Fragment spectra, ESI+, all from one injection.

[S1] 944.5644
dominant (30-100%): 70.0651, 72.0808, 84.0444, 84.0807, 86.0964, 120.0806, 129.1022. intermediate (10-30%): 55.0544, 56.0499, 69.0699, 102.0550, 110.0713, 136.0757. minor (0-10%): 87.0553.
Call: Low-mass fragments fit 136.0757 C8H10NO+, 129.1022 C6H13N2O+, 120.0806 C8H10N+, 110.0713 C5H8N3+, 102.0550 C4H8NO2+, 87.0553 C3H7N2O+, 86.0964 C5H12N+, 84.0807 C5H10N+, 84.0444 C4H6NO+, 72.0808 C4H10N+, 70.0651 C4H8N+, 69.0699 C5H9+, 56.0499 C3H6N+, 55.0544 C4H7+. Often a marker: 136.0757 (tyrosine immonium), 120.0806 (phenylalanine immonium), 110.0713 (histidine immonium); isomers are possible. Observed at 5.7 min.

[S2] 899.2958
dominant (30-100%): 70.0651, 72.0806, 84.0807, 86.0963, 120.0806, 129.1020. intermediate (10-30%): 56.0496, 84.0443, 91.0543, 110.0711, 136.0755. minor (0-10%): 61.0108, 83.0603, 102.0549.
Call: Low-mass fragments fit 136.0755 C8H10NO+, 129.1020 C6H13N2O+, 120.0806 C8H10N+, 110.0711 C5H8N3+, 102.0549 C4H8NO2+, 91.0543 C7H7+, 86.0963 C5H12N+, 84.0807 C5H10N+, 84.0443 C4H6NO+, 83.0603 C4H7N2+, 72.0806 C4H10N+, 70.0651 C4H8N+, 56.0496 C3H6N+. Often a marker: 136.0755 (tyrosine immonium), 120.0806 (phenylalanine immonium), 110.0711 (histidine immonium); isomers are possible. Observed at 5.7 min.

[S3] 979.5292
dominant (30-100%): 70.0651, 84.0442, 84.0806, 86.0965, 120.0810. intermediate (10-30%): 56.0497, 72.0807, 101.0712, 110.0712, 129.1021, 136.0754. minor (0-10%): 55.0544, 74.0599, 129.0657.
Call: Low-mass fragments fit 136.0754 C8H10NO+, 129.1021 C6H13N2O+, 129.0657 C5H9N2O2+, 120.0810 C8H10N+, 110.0712 C5H8N3+, 101.0712 C4H9N2O+, 86.0965 C5H12N+, 84.0806 C5H10N+, 84.0442 C4H6NO+, 74.0599 C3H8NO+, 72.0807 C4H10N+, 70.0651 C4H8N+, 56.0497 C3H6N+, 55.0544 C4H7+. Often a marker: 136.0754 (tyrosine immonium), 120.0810 (phenylalanine immonium), 110.0712 (histidine immonium); isomers are possible. Observed at 6.0 min.

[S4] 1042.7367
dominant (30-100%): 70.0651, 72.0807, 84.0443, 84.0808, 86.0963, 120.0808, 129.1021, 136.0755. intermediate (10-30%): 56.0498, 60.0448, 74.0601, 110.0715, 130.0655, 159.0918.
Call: Low-mass fragments fit 159.0918 C10H11N2+, 136.0755 C8H10NO+, 130.0655 C9H8N+, 129.1021 C6H13N2O+, 120.0808 C8H10N+, 86.0963 C5H12N+, 84.0808 C5H10N+, 84.0443 C4H6NO+, 74.0601 C3H8NO+, 72.0807 C4H10N+, 70.0651 C4H8N+, 60.0448 C2H6NO+, 56.0498 C3H6N+. Often a marker: 159.0918 (tryptophan immonium), 136.0755 (tyrosine immonium), 120.0808 (phenylalanine immonium); isomers are possible. Observed at 5.6 min.

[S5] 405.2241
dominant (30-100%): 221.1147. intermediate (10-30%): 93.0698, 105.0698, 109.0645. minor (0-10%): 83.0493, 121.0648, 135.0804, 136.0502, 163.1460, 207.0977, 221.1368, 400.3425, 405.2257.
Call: Ion formula probably C21H34NaO6+. Observed at 6.4 min.
Annotated peaks: 93.0698: C7H9+; 105.0698: C8H9+; 109.0645: C7H9O+; 121.0648: C8H9O+; 135.0804: C9H11O+; 221.1147: C11H18NaO3+; 405.2257: C21H34NaO6+ precursor
Structure candidates for C21H34O6 [M+Na]+, most likely first: Dimeric dinactin, CCC1CC2CCC(O2)C(C)C(=O)OC(C)CC2CCC(O2)C(C)C(=O)O1 0.28; not listed 0.72

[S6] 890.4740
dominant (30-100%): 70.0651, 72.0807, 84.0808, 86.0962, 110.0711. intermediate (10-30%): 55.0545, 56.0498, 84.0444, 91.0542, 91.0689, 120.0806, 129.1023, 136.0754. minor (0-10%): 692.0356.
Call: Low-mass fragments fit 136.0754 C8H10NO+, 129.1023 C6H13N2O+, 120.0806 C8H10N+, 110.0711 C5H8N3+, 91.0542 C7H7+, 86.0962 C5H12N+, 84.0808 C5H10N+, 84.0444 C4H6NO+, 72.0807 C4H10N+, 70.0651 C4H8N+, 56.0498 C3H6N+, 55.0545 C4H7+. Often a marker: 120.0806 (phenylalanine immonium), 110.0711 (histidine immonium), 86.0962 (leucine or isoleucine immonium); isomers are possible. Observed at 5.9 min.

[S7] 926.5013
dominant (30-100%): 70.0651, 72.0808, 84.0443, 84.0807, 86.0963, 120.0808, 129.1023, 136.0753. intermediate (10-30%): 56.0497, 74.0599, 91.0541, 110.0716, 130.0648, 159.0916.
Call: Low-mass fragments fit 159.0916 C10H11N2+, 130.0648 C9H8N+, 129.1023 C6H13N2O+, 120.0808 C8H10N+, 91.0541 C7H7+, 86.0963 C5H12N+, 84.0807 C5H10N+, 84.0443 C4H6NO+, 74.0599 C3H8NO+, 72.0808 C4H10N+, 70.0651 C4H8N+, 56.0497 C3H6N+. Often a marker: 120.0808 (phenylalanine immonium), 86.0963 (leucine or isoleucine immonium), 84.0807 (lysine or pipecolate immonium); isomers are possible. Observed at 6.0 min.

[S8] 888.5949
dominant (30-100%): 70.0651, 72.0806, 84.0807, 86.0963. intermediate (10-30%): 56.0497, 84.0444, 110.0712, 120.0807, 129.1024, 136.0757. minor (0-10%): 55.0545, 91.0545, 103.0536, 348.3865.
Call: Low-mass fragments fit 136.0757 C8H10NO+, 129.1024 C6H13N2O+, 120.0807 C8H10N+, 110.0712 C5H8N3+, 103.0536 C8H7+, 91.0545 C7H7+, 86.0963 C5H12N+, 84.0807 C5H10N+, 84.0444 C4H6NO+, 72.0806 C4H10N+, 70.0651 C4H8N+, 56.0497 C3H6N+, 55.0545 C4H7+. Often a marker: 120.0807 (phenylalanine immonium), 110.0712 (histidine immonium), 86.0963 (leucine or isoleucine immonium); isomers are possible. Observed at 6.1 min.

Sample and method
Organism: Mus musculus
Acquired on: Q Exactive
Genotype: wild type
Material: liver
Extract: 70% methanol
Dataset: BAAT knockout mouse metabolome
Tags: Mouse, bile acid, BAAT
